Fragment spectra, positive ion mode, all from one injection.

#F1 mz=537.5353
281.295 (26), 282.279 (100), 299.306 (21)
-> [M+H]+ of C34H68N2O2; probably N-[2-(hexadecanoylamino)ethyl]hexadecanamide, CCCCCCCCCCCCCCCC(=O)NCCNC(=O)CCCCCCCCCCCCCCC or a near isomer. Class: Fatty Acyls. Retention time: 524 s.
Chance of each structure for C34H68N2O2 [M+H]+: N-[2-(hexadecanoylamino)ethyl]hexadecanamide, CCCCCCCCCCCCCCCC(=O)NCCNC(=O)CCCCCCCCCCCCCCC (72%) | 2-hexyl-N-[2-(2-hexyldecanoylamino)ethyl]decanamide, CCCCCCCCC(CCCCCC)C(=O)NCCNC(=O)C(CCCCCC)CCCCCCCC (4%) | something else (24%)
Fragment ions: 299.306 C18H39N2O+ | 282.279 C18H36NO+ | 281.295 C18H37N2+

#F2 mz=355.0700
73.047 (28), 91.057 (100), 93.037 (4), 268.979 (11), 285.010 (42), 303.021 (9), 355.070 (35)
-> Likely siloxane background ion. Retention time: 530 s.

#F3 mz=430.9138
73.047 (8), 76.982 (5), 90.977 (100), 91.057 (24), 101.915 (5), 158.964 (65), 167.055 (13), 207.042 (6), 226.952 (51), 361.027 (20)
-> Probably not a sample metabolite as such: salt cluster ion, C6H6O12Na7+. Retention time: 531 s.

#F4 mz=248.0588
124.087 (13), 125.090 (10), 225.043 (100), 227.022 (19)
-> Likely siloxane background ion. Retention time: 532 s.

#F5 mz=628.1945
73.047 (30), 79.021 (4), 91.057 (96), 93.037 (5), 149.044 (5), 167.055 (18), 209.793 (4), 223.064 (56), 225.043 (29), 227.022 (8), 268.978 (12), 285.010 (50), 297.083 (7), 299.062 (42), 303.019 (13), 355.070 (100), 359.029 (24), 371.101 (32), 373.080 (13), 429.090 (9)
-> Likely siloxane background ion. Retention time: 533 s.

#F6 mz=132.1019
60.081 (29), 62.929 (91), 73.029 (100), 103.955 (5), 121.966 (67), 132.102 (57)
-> Ion C6H14NO2+, likely [M]+ of C6H14NO2; structure open. Retention time: 542 s.

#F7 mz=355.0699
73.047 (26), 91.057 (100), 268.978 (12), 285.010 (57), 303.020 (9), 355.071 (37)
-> Likely siloxane background ion. Retention time: 557 s.

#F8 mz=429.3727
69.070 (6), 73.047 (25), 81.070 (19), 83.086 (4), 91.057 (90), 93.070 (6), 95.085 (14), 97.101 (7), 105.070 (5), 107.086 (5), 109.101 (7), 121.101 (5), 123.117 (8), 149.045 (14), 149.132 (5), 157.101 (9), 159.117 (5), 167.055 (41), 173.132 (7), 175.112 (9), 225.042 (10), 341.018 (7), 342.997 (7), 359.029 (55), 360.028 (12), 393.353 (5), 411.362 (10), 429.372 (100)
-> Ion C29H49O2+, likely [M+H]+ of C29H48O2; structure open. Some main peaks are unassigned, so the spectrum may be mixed. Retention time: 558 s.

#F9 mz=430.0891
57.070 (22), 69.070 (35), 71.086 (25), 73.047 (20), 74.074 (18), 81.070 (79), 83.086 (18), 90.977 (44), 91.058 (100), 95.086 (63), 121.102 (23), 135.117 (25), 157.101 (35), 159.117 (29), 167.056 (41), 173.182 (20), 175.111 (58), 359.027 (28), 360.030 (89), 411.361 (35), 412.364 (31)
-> Low-mass fragments fit 167.056 C6H7N4O2+, 159.117 C12H15+, 157.101 C12H13+, 135.117 C10H15+, 121.102 C9H13+, 95.086 C7H11+, 83.086 C6H11+, 81.070 C6H9+, 71.086 C5H11+, 69.070 C5H9+, 57.070 C4H9+. Retention time: 558 s.

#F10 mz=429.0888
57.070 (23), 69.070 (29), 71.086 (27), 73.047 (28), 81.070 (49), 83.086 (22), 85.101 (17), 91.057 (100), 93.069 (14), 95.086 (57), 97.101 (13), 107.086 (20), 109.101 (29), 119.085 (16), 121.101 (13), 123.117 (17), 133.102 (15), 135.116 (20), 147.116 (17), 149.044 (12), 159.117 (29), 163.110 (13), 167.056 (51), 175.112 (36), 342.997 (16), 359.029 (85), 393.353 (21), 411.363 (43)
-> Likely metal adduct ion. Retention time: 559 s.

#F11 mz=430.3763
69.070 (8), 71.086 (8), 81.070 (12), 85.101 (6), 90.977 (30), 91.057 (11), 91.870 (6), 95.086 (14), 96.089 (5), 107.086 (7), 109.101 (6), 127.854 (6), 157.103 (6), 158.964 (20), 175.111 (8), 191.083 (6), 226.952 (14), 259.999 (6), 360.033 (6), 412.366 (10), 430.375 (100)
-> Tentative composition C29H49O2+. The selected precursor is its M+1 isotope peak. Retention time: 559 s.

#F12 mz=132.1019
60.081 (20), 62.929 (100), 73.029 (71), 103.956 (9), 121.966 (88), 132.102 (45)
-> Ion C6H14NO2+, likely [M]+ of C6H14NO2; structure open. Some main peaks are unassigned, so the spectrum may be mixed. Retention time: 657 s.

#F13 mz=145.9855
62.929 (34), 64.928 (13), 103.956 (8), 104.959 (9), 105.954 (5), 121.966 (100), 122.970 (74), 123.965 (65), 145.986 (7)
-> Likely inorganic or metal-containing ion. Retention time: 669 s.

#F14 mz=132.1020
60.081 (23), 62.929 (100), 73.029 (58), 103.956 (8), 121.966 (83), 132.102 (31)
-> Ion C6H14NO2+, likely [M]+ of C6H14NO2; structure open. Some main peaks are unassigned, so the spectrum may be mixed. Retention time: 679 s.

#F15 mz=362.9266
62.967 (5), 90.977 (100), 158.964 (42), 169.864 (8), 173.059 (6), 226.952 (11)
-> Probably not a sample metabolite as such: salt cluster ion, C5H5O10Na6+. Retention time: 692 s.

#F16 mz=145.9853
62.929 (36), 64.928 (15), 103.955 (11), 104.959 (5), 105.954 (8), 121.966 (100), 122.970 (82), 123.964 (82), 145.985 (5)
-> Likely inorganic or metal-containing ion. Retention time: 700 s.

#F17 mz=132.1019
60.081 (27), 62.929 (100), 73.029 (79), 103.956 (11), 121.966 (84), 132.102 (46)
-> Ion C6H14NO2+, likely [M]+ of C6H14NO2; structure open. Some main peaks are unassigned, so the spectrum may be mixed. Retention time: 702 s.

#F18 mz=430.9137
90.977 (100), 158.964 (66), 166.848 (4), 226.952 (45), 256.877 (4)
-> Probably not a sample metabolite as such: salt cluster ion, C6H6O12Na7+. Retention time: 705 s.

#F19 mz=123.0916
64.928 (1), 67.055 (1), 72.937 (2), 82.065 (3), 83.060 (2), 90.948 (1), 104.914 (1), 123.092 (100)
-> Low-mass fragments fit 83.060 C4H7N2+, 82.065 C5H8N+, 67.055 C5H7+. Retention time: 706 s.

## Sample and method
Acquired on: Q Exactive
This injection: run type: pooled QC; method: C18 reversed-phase, positive mode, Q Exactive DDA
Title: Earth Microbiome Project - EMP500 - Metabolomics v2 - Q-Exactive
